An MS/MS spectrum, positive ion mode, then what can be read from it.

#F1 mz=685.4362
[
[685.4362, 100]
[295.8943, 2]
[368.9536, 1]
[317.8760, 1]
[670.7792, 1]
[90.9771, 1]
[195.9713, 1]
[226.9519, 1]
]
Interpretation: Ion formula probably C42H63NaO4P+. This ion alone may not settle the call. tR 11.8 min.

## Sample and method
MS platform: maXis
Method: C18 RP-UHPLC, maXis Impact HD, ESI positive
Run type: blank
Title: Sytem wide MS class 2018 Food group 5 tea
